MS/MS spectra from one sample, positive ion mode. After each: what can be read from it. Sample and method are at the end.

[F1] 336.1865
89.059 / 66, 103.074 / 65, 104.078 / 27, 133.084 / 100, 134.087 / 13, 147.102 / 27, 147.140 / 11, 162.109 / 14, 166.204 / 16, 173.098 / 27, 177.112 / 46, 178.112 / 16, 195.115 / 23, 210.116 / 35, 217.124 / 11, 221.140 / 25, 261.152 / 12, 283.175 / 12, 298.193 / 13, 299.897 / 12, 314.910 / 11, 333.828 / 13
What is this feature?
Precursor loses C2H5NO2 to 261.152. By mass alone: 89.059 C4H9O2+. Retention time: 3.3 min.

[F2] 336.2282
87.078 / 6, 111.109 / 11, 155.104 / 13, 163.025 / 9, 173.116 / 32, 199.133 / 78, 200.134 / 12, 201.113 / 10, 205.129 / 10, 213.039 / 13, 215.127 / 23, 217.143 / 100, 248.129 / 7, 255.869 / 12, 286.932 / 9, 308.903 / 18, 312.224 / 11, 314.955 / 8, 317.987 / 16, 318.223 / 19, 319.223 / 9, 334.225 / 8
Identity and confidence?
Ranked ion formulas (unconfirmed): C18H30N3O3+ (score 0.12, explains 50%). Retention time: 2.7 min.

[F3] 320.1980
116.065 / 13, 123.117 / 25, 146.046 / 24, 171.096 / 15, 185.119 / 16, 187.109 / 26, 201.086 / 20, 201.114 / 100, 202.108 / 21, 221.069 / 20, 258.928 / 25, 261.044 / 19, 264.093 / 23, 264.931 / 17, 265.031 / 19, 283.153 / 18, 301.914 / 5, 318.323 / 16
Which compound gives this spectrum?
Ranked ion formulas (unconfirmed): C15H31NO4P+ (score 0.12, explains 34%). Retention time: 2.2 min.

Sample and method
Source: Homo sapiens
MS platform: maXis
Sample metadata: material: facial skin swab; extract: ethanol-water 1:1; method: C18 reverse phase, ESI positive, maXis; clinical group: healthy
Data set: Shiseido skin samples
Repository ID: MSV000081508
